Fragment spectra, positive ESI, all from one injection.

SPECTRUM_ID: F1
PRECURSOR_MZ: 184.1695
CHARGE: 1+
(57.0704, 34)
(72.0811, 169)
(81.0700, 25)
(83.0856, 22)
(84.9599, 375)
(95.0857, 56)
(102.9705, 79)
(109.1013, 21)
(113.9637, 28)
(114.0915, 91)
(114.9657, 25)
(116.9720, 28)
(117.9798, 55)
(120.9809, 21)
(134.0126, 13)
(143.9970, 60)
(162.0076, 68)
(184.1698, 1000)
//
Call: Tentative composition C11H22NO+. This scan alone may not settle the call. Elutes at 199 s.

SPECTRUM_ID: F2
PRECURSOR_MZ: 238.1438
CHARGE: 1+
(109.0649, 34)
(136.1125, 34)
(137.0964, 42) "C9H13O+"
(178.1228, 1000) "C11H16NO+ loss of C2H4O2"
(179.1263, 62)
(238.1437, 762) "C13H20NO3+ (precursor)"
//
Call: C13H20NO3+; most likely C13H19NO3 as [M+H]+. No structure assigned. Elutes at 199 s.

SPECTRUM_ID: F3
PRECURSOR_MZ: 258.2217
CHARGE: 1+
(55.0547, 8) "C4H7+"
(69.0705, 10) "C5H9+"
(80.9481, 8)
(81.0702, 16) "C6H9+"
(95.0854, 9) "C7H11+"
(102.0919, 9)
(107.0854, 8) "C8H11+"
(109.1011, 46) "C8H13+"
(123.1169, 13) "C9H15+"
(163.1474, 13) "C12H19+ loss of C6H9N"
(175.1480, 11) "C13H19+ loss of C5H9N"
(202.0864, 10)
(223.1700, 11)
(228.1965, 10)
(240.1385, 12)
(240.2699, 12)
(241.0997, 11)
(258.2215, 1000) "C18H28N+ (precursor)"
//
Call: Tentative composition C18H28N+. Elutes at 200 s.

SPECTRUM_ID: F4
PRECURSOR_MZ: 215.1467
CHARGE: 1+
(57.0704, 49) "C4H9+"
(62.9903, 31) "CH3OS+"
(69.0702, 52) "C5H9+"
(77.0058, 89) "C2H5OS+"
(81.0702, 79) "C6H9+"
(83.0857, 105) "C6H11+"
(91.0212, 45) "C3H7OS+"
(95.0856, 198) "C7H11+"
(97.1013, 47) "C7H13+"
(109.1013, 203) "C8H13+"
(123.1169, 55) "C9H15+ loss of C3H8OS"
(132.8897, 52)
(150.8995, 35)
(151.9383, 56)
(159.0208, 53)
(165.1638, 61) "C12H21+ loss of H2OS"
(172.0762, 31)
(215.1468, 1000) "C12H23OS+ (precursor)"
//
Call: Tentative composition C12H23OS+. Elutes at 201 s.

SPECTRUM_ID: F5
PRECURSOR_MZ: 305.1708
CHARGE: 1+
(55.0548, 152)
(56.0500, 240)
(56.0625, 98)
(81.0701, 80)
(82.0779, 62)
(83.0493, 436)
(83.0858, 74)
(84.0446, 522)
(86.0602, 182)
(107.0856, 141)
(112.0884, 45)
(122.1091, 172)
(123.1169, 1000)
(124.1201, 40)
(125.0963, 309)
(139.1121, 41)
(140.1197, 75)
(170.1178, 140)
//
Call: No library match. Ranked ion formulas (unconfirmed): C13H25N2O6+ (97% of fragment height). The first would be C13H24N2O6 as [M+H]+. Under C13H25N2O6+: main product ions: 170.1178 C9H16NO2+, 139.1121 C9H15O+, 125.0963 C8H13O+, 123.1169 C9H15+, 107.0856 C8H11+, 86.0602 C4H8NO+, 84.0446 C4H6NO+, 83.0858 C6H11+, 83.0493 C5H7O+, 81.0701 C6H9+, 56.0500 C3H6N+, 55.0548 C4H7+. Elutes at 201 s.

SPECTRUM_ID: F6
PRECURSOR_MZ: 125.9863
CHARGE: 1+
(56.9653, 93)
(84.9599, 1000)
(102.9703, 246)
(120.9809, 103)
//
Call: Probably not a sample metabolite as such: calcium adduct ion, CaC3H4NO2+. Elutes at 201 s.

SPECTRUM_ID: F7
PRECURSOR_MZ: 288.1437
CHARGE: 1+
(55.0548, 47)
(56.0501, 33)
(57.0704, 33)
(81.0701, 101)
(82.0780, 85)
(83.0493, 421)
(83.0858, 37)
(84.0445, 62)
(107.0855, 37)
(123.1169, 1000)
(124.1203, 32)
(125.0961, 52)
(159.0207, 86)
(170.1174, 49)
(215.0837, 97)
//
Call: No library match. Ranked ion formulas (unconfirmed): C13H22NO6+ (86% of fragment height). Under C13H22NO6+: main product ions: 170.1174 C9H16NO2+, 125.0961 C8H13O+, 123.1169 C9H15+, 84.0445 C4H6NO+, 83.0493 C5H7O+, 81.0701 C6H9+, 55.0548 C4H7+. Elutes at 201 s.

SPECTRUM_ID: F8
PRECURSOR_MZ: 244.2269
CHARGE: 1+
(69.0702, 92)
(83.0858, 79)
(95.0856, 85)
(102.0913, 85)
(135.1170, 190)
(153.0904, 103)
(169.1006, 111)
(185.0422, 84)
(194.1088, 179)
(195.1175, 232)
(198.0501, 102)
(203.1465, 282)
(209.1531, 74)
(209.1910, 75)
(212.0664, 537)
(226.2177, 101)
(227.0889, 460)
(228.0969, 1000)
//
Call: C14H30NO2+; most likely C14H26O2 as [M+NH4]+. No structure assigned. Elutes at 202 s.

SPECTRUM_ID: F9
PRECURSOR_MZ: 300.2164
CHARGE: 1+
(55.0546, 199) "C4H7+"
(57.0704, 255) "C4H9+"
(74.0968, 1000) "C4H12N+"
(89.0597, 866)
(95.0854, 244) "C7H11+"
(101.0596, 276) "C5H9O2+"
(102.0913, 245) "C5H12NO+"
(109.1013, 635) "C8H13+"
(111.0441, 245) "C6H7O2+"
(111.0807, 247) "C7H11O+"
(123.1167, 308) "C9H15+"
(133.0858, 275)
(195.1380, 903) "C12H19O2+"
(254.1552, 286)
(255.1328, 658)
(255.1573, 264)
(256.1358, 338)
(282.1499, 313)
//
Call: Tentative composition C16H30NO4+. Elutes at 202 s.

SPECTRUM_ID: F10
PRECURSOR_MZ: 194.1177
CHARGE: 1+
(57.0703, 53) "C4H9+"
(58.0656, 185) "C3H8N+"
(89.0597, 19)
(95.0855, 32) "C7H11+ loss of C4H5NO2"
(107.0493, 24) "C7H7O+ loss of C4H9NO"
(109.1013, 74) "C8H13+ loss of C3H3NO2"
(111.0805, 30) "C7H11O+ loss of C4H5NO"
(135.0441, 553) "C8H7O2+ loss of C3H9N"
(136.0473, 23)
(149.1326, 43)
(167.1435, 33)
(175.1480, 19)
(194.1177, 1000) "C11H16NO2+ (precursor)"
//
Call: C11H16NO2+; most likely C11H16NO2 as [M]+. No structure assigned. Elutes at 202 s.
Ranked candidates for C11H16NO2 [M]+: (4-carboxyphenyl)methyl-trimethylazanium, C[N+](C)(C)Cc1ccc(C(=O)O)cc1, p=46% | something else, p=54%

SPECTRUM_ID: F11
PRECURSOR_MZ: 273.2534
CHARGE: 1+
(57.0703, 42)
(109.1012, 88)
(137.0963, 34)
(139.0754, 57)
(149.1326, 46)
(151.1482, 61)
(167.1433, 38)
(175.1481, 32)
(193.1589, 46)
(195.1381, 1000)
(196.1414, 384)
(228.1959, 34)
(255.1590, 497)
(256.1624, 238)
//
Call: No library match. Formula: undetermined. By mass alone: 151.1482 C11H19+, 109.1012 C8H13+. Elutes at 202 s.

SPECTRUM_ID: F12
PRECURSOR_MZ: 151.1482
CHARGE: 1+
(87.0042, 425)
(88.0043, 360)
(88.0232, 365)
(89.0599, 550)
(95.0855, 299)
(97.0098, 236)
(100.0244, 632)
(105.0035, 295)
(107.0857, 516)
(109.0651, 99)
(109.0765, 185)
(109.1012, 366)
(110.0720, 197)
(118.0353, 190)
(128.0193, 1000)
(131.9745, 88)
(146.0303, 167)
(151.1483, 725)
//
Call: Composition C11H19+; not identified further. This scan alone may not settle the call. Some main peaks are unassigned, so the spectrum may be mixed. Elutes at 203 s.

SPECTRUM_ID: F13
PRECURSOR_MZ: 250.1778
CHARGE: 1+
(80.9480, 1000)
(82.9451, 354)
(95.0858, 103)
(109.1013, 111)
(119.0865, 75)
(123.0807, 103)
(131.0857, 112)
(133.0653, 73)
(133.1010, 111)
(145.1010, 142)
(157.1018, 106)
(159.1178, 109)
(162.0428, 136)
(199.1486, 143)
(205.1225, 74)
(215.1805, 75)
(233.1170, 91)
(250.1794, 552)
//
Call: Composition C13H25NNaO2+; not identified further. This ion alone may not settle the call. Elutes at 203 s.

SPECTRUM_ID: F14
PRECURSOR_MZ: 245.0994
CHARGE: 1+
(81.0703, 14) "C6H9+"
(84.9601, 34)
(163.1482, 21)
(169.1010, 24) "C13H13+ loss of C2H4OS"
(183.1171, 21) "C14H15+ loss of CH2OS"
(194.1090, 41) "C15H14+•"
(195.1163, 19) "C15H15+ loss of H2OS"
(198.0500, 71) "C13H10S+•"
(199.0573, 46) "C13H11S+ loss of C2H6O"
(209.1536, 14)
(212.0654, 271) "C14H12S+•"
(213.0730, 63) "C14H13S+ loss of CH4O"
(222.9006, 12)
(227.0889, 145) "C15H15S+ loss of H2O"
(228.0762, 19)
(228.0973, 343) "C15H16S+•"
(240.9103, 44)
(245.0994, 1000) "C15H17OS+ (precursor)"
//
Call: Tentative composition C15H17OS+. Elutes at 204 s.

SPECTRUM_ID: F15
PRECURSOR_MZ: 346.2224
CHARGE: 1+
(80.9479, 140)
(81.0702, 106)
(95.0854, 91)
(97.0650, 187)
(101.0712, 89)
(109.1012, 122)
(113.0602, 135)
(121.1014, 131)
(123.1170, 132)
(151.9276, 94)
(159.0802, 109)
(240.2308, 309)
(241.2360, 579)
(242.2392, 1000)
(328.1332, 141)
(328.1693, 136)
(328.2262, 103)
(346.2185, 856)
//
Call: Composition C17H32NO6+; not identified further. This scan alone may not settle the call. Elutes at 205 s.

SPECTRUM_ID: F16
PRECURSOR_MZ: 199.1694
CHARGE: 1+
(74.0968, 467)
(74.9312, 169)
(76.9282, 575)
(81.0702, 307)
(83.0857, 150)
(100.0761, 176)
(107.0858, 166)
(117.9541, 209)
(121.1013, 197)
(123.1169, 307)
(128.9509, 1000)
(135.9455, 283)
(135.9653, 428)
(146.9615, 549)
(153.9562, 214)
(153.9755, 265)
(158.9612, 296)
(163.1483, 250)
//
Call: C12H23O2+; most likely C12H22O2 as [M+H]+. No structure assigned. Some main peaks are unassigned, so the spectrum may be mixed. Elutes at 205 s.

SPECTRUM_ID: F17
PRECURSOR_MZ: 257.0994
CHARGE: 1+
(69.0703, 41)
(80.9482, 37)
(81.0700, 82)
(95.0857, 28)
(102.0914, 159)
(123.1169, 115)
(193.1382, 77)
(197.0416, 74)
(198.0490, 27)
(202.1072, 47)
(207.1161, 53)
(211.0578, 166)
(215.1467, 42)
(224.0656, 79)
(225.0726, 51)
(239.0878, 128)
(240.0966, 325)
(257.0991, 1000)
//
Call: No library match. Formula: undetermined. Precursor loses CH4O to 225.0726, C2H6O to 211.0578. By mass alone: 95.0857 C7H11+, 81.0700 C6H9+, 69.0703 C5H9+. Elutes at 206 s.

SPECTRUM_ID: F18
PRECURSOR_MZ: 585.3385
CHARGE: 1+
(81.0703, 90) "C6H9+"
(84.0813, 40)
(102.0915, 91) "C5H12NO+"
(115.0392, 42) "C5H7O3+"
(123.1168, 286) "C9H15+"
(159.0652, 182) "C7H11O4+"
(202.1069, 117) "C9H16NO4+"
(216.1234, 1000) "C10H18NO4+"
(324.2181, 40)
(371.2202, 53) "C18H31N2O6+"
(585.3428, 119) "C29H49N2O10+ (precursor)"
//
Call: Tentative composition C29H49N2O10+. Elutes at 208 s.

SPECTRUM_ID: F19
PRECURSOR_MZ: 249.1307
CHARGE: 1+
(80.9481, 167)
(124.0868, 68)
(131.0855, 73) "C10H11+"
(133.0646, 31) "C9H9O+"
(143.0857, 55) "C11H11+"
(145.1014, 32) "C11H13+"
(157.1013, 75) "C12H13+ loss of C3H8OS"
(159.1168, 32) "C12H15+ loss of C3H6OS"
(161.0421, 57) "C10H9S+ loss of C5H12O"
(162.0430, 164)
(163.0582, 27) "C10H11S+ loss of C5H10O"
(173.1328, 93) "C13H17+ loss of C2H4OS"
(175.0578, 91) "C11H11S+ loss of C4H10O"
(187.1477, 26) "C14H19+ loss of CH2OS"
(189.0735, 84) "C12H13S+ loss of C3H8O"
(199.1481, 178) "C15H19+ loss of H2OS"
(231.1204, 29) "C15H19S+ loss of H2O"
(249.1306, 1000) "C15H21OS+ (precursor)"
//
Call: Composition C15H21OS+; not identified further. This scan alone may not settle the call. Elutes at 208 s.

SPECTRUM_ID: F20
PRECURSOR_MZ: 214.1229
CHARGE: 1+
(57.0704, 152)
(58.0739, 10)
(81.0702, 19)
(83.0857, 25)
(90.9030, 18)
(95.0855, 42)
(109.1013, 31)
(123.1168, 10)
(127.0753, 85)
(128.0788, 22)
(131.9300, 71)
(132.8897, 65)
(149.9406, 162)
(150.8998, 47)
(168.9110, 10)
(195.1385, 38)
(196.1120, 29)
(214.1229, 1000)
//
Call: C14H16NO+; most likely C14H15NO as [M+H]+. No structure assigned. Elutes at 209 s.

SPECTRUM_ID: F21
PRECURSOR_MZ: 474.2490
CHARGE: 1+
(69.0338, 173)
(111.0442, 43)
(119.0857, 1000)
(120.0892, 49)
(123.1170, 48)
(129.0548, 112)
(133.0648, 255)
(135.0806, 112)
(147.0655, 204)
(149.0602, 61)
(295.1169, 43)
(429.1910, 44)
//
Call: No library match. Ranked ion formulas (unconfirmed): C26H36NO7+ (89% of fragment height). Under C26H36NO7+: fragment formulas: 429.1910 C24H29O7+, 295.1169 C15H19O6+, 149.0602 C9H9O2+, 147.0655 C6H11O4+, 135.0806 C9H11O+, 133.0648 C9H9O+, 129.0548 C6H9O3+, 123.1170 C9H15+, 119.0857 C9H11+, 111.0442 C6H7O2+, 69.0338 C4H5O+. Elutes at 209 s.

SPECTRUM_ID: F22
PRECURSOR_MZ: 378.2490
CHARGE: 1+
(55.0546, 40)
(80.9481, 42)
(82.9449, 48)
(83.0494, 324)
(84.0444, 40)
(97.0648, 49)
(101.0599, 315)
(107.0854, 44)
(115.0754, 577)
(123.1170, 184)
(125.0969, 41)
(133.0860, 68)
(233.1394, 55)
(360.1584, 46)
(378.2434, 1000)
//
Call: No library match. Ranked ion formulas (unconfirmed): C18H36NO7+ (86% of fragment height). Under C18H36NO7+: main product ions: 233.1394 C11H21O5+, 133.0860 C6H13O3+, 125.0969 C8H13O+, 123.1170 C9H15+, 115.0754 C6H11O2+, 107.0854 C8H11+, 101.0599 C5H9O2+, 97.0648 C6H9O+, 83.0494 C5H7O+, 55.0546 C4H7+. Elutes at 210 s.

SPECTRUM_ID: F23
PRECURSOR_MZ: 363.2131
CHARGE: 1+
(57.0704, 34)
(71.0497, 92) "C4H7O+"
(81.0702, 56) "C6H9+"
(82.0419, 71)
(83.0493, 681) "C5H7O+"
(86.0605, 93)
(95.0856, 108) "C7H11+"
(99.0441, 1000) "C5H7O2+"
(101.0600, 79) "C5H9O2+"
(115.0390, 658) "C5H7O3+"
(123.1172, 57) "C9H15+"
(133.0498, 293) "C5H9O4+"
(137.0965, 35)
(139.1117, 133) "C9H15O+"
(141.0916, 72) "C8H13O2+"
(168.1027, 54)
(186.1127, 114)
(363.2145, 98) "C19H32NaO5+ (precursor)"
//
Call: Tentative composition C19H32NaO5+. This ion alone may not settle the call. Elutes at 210 s.

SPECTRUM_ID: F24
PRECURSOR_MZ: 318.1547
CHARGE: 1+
(69.0703, 90) "C5H9+"
(70.0655, 58)
(71.0494, 163) "C4H7O+"
(82.0415, 89)
(83.0493, 563) "C5H7O+"
(88.0759, 104)
(95.0855, 65) "C7H11+"
(99.0441, 1000) "C5H7O2+"
(101.0234, 48) "C4H5O3+"
(101.0596, 44) "C5H9O2+"
(102.0913, 55)
(115.0391, 697) "C5H7O3+"
(121.1012, 50) "C9H13+"
(133.0497, 102) "C5H9O4+"
(137.0962, 55) "C9H13O+"
(139.1118, 62) "C9H15O+"
(205.0259, 42)
(256.2635, 427)
//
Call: Tentative composition C14H24NO7+. Elutes at 211 s.

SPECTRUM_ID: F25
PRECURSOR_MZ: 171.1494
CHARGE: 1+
(55.0548, 96) "C4H7+"
(69.0702, 288) "C5H9+"
(72.0447, 499) "C3H6NO+ loss of C6H13N"
(83.0857, 306) "C6H11+ loss of C3H8N2O"
(88.9527, 586)
(89.0710, 841) "C3H9N2O+ loss of C6H10"
(100.1121, 521) "C6H14N+ loss of C3H5NO"
(106.9633, 175)
(107.9505, 139)
(109.1012, 96) "C8H13+ loss of CH6N2O"
(113.1073, 116) "C6H13N2+ loss of C3H6O"
(130.0098, 100)
(130.0612, 298)
(130.9666, 180)
(142.1466, 324)
(147.9447, 100)
(148.9772, 419)
(171.1493, 1000) "C9H19N2O+ (precursor)"
//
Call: C9H19N2O+; most likely C9H18N2O as [M+H]+. No structure assigned. Elutes at 211 s.
Ranked candidates for C9H18N2O [M+H]+: 3-Cyclohexyl-1,1-dimethylurea, CN(C)C(=O)NC1CCCCC1, p=32% | 1-Cyclohexyl-3-ethylurea, CCNC(=O)NC1CCCCC1, p=4% | something else, p=64%

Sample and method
Source given for the study: environmental samples
Instrument: Q Exactive
Preparation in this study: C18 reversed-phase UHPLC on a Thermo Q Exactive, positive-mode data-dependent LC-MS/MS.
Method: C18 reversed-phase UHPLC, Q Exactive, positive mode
Study: EMP 500 Metabolomics
Tags: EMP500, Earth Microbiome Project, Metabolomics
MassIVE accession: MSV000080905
